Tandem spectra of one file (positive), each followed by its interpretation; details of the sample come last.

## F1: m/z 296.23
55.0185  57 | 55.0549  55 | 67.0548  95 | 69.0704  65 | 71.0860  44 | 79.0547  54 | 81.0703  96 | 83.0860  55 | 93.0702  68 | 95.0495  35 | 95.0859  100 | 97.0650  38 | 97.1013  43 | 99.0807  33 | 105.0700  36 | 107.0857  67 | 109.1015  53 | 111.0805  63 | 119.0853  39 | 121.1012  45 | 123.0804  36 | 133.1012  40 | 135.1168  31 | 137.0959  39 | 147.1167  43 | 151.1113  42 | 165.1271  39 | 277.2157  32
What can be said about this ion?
Likely formula C18H30O3 ([M+H]+, ion C18H31O3+). What was isolated is the M+1 isotope of that ion. RT 3.6 min.

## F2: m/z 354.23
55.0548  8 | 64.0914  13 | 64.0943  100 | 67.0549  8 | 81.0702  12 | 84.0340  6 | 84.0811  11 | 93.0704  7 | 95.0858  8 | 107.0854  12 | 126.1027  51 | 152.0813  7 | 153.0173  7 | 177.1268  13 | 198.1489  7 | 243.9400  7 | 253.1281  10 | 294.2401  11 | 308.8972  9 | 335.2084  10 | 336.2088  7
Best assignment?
Fragments with one fitting formula: 126.1027 C6H12N3+, 107.0854 C8H11+, 95.0858 C7H11+, 93.0704 C7H9+, 84.0811 C5H10N+, 81.0702 C6H9+, 55.0548 C4H7+. No formula scored well. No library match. RT 3.6 min.

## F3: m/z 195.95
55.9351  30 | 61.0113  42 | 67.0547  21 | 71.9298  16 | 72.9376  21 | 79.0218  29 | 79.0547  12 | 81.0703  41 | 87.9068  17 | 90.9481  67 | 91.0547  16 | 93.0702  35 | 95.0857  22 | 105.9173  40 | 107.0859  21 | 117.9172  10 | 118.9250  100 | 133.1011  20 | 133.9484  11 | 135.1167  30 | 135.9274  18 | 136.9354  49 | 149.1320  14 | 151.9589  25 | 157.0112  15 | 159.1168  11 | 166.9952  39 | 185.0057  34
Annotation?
Probably not a sample metabolite as such: iron adduct ion, FeC4H4N4S+. A better scan would help confirm this. RT 3.6 min.

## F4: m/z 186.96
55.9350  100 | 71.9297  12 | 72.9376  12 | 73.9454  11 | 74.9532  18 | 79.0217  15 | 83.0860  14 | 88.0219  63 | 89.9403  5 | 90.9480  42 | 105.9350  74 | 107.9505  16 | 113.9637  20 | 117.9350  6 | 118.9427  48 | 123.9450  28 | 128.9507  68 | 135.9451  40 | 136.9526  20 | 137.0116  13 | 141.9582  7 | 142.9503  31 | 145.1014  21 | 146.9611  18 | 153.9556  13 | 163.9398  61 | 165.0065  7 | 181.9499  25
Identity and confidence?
Likely inorganic or metal-containing ion. RT 3.6 min.

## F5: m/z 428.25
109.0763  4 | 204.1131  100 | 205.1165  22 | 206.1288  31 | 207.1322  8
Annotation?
No formula scored well. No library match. RT 3.6 min.

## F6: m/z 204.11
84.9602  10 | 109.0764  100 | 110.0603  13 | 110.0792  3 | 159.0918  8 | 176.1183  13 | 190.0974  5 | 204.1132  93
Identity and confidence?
Fragments with one fitting formula: 110.0603 C6H8NO+, 109.0764 C6H9N2+. No formula scored well. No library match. RT 3.6 min.

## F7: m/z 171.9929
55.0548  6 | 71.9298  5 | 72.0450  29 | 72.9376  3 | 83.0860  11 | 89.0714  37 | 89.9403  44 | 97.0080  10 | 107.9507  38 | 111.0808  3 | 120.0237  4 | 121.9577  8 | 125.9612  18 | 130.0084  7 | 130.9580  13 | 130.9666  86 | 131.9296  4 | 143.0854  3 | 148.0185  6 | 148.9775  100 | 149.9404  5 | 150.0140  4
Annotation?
Likely inorganic or metal-containing ion. RT 3.6 min.

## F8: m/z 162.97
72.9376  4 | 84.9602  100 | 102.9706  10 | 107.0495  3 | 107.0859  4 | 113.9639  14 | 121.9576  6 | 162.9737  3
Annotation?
Likely inorganic or metal-containing ion. A better scan would help confirm this. RT 3.6 min.

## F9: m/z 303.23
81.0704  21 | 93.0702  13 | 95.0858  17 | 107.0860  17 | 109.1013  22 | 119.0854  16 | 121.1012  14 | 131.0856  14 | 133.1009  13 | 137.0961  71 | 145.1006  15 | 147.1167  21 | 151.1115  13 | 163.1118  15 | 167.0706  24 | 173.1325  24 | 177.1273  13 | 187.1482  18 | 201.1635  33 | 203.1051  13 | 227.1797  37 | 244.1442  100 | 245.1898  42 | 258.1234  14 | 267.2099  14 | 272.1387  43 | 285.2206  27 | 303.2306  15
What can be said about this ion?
Fragments with one fitting formula: 173.1325 C13H17+, 163.1118 C11H15O+, 147.1167 C11H15+, 137.0961 C9H13O+, 133.1009 C10H13+, 131.0856 C10H11+, 121.1012 C9H13+, 119.0854 C9H11+, 109.1013 C8H13+, 107.0860 C8H11+, 95.0858 C7H11+, 93.0702 C7H9+, 81.0704 C6H9+. No formula scored well. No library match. RT 3.7 min.

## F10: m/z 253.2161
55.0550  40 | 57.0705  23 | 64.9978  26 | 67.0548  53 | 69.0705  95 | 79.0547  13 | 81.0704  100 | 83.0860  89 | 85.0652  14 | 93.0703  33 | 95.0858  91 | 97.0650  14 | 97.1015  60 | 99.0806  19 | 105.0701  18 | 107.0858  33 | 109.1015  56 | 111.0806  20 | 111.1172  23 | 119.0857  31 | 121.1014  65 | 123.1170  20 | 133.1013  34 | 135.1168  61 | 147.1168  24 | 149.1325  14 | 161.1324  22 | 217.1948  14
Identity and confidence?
Fragments with one fitting formula: 149.1325 C11H17+, 135.1168 C10H15+, 123.1170 C9H15+, 121.1014 C9H13+, 111.1172 C8H15+, 111.0806 C7H11O+, 109.1015 C8H13+, 107.0858 C8H11+, 99.0806 C6H11O+, 97.1015 C7H13+, 97.0650 C6H9O+, 95.0858 C7H11+, 93.0703 C7H9+, 85.0652 C5H9O+, 83.0860 C6H11+, 81.0704 C6H9+, 79.0547 C6H7+, 69.0705 C5H9+, 67.0548 C5H7+, 57.0705 C4H9+. No formula scored well. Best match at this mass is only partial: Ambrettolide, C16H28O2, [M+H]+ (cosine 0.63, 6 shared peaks). RT 3.7 min.

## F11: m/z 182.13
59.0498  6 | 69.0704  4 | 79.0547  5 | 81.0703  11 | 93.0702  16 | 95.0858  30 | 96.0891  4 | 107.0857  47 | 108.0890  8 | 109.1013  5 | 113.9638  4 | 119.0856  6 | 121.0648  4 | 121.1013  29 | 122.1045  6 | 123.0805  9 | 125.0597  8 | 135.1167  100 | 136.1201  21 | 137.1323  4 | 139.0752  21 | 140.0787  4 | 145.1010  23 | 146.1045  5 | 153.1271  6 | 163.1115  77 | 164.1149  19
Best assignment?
Fragments with one fitting formula: 135.1167 C10H15+, 125.0597 C7H9O2+, 123.0805 C8H11O+, 121.1013 C9H13+, 107.0857 C8H11+, 95.0858 C7H11+, 93.0702 C7H9+, 81.0703 C6H9+, 59.0498 C3H7O+. No formula scored well. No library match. RT 3.7 min.

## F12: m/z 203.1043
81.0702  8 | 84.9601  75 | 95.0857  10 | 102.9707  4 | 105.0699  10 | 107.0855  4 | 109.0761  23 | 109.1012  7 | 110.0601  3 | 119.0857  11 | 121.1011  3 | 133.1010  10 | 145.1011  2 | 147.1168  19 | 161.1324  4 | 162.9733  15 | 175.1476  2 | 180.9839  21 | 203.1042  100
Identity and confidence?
Fragments with one fitting formula: 147.1168 C11H15+, 133.1010 C10H13+, 119.0857 C9H11+, 109.1012 C8H13+, 109.0761 C6H9N2+, 105.0699 C8H9+, 95.0857 C7H11+, 81.0702 C6H9+. No formula scored well. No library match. RT 3.7 min.

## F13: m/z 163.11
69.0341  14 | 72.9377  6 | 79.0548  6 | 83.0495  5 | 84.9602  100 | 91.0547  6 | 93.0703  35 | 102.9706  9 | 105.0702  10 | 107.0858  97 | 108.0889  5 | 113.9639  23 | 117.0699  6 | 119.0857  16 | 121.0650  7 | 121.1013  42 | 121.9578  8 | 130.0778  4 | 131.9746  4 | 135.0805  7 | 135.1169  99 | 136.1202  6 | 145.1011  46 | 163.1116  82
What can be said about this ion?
Fragments with one fitting formula: 145.1011 C11H13+, 135.1169 C10H15+, 135.0805 C9H11O+, 121.1013 C9H13+, 121.0650 C8H9O+, 119.0857 C9H11+, 117.0699 C9H9+, 107.0858 C8H11+, 105.0702 C8H9+, 93.0703 C7H9+, 91.0547 C7H7+, 69.0341 C4H5O+. No formula scored well. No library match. RT 3.7 min.

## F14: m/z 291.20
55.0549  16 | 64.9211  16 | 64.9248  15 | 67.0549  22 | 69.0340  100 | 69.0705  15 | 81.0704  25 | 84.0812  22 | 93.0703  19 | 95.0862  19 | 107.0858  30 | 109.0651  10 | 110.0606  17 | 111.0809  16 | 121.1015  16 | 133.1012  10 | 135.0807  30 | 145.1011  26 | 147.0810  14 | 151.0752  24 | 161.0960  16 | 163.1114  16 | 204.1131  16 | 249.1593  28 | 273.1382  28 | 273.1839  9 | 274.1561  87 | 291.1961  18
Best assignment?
Fragments with one fitting formula: 84.0812 C5H10N+, 81.0704 C6H9+, 69.0705 C5H9+, 69.0340 C4H5O+, 67.0549 C5H7+, 55.0549 C4H7+. Often a marker: 84.0812 (lysine or pipecolate immonium); isomers are possible. No formula scored well. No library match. RT 3.7 min.

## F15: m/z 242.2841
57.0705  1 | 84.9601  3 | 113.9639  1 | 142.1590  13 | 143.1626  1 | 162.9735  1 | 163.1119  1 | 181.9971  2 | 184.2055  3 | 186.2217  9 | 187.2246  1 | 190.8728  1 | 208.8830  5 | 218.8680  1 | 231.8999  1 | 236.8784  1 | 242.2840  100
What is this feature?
Fragments with one fitting formula: 142.1590 C9H20N+. No formula scored well. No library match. RT 3.7 min.

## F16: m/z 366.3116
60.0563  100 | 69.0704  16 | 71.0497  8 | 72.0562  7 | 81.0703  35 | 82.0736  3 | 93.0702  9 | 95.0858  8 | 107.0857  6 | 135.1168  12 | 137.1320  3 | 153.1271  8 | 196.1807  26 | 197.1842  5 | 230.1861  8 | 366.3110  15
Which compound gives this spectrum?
Fragments with one fitting formula: 135.1168 C10H15+, 107.0857 C8H11+, 95.0858 C7H11+, 93.0702 C7H9+, 81.0703 C6H9+, 72.0562 C2H6N3+, 71.0497 C4H7O+, 69.0704 C5H9+. No formula scored well. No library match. RT 3.7 min.

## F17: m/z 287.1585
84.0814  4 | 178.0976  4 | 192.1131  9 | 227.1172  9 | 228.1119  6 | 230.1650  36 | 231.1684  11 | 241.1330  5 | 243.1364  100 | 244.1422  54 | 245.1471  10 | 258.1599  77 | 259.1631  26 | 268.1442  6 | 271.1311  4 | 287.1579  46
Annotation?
Ion formula probably C16H20N3O2+. What was isolated is the M+1 isotope of that ion. RT 3.7 min.

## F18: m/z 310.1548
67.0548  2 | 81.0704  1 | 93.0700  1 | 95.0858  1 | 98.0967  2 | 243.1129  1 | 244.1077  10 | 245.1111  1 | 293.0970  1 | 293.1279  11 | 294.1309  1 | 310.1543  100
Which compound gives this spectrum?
Fragments with one fitting formula: 98.0967 C6H12N+, 95.0858 C7H11+, 81.0704 C6H9+, 67.0548 C5H7+. No formula scored well. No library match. RT 3.8 min.

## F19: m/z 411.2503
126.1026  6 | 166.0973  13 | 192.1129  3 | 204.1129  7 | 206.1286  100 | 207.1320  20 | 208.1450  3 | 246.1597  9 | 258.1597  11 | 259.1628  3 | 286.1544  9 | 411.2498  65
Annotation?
Possibly a dimer of the ion at 206.1286. Fragments with one fitting formula: 166.0973 C8H12N3O+, 126.1026 C6H12N3+. No formula scored well. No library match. RT 3.8 min.

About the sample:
Organism: Euphorbiaceae
Instrument: Q-Exactive Plus
Study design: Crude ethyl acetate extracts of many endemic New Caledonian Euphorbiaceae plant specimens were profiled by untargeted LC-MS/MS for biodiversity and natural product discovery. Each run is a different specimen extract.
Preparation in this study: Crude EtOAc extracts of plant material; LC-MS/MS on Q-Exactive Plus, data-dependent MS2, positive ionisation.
Setting: New Caledonia
Extract: ethyl acetate
Material: plant crude extract
Method: Q-Exactive Plus, ddMS2, positive mode
Study: New Caledonian Euphorbiaceae part2
MassIVE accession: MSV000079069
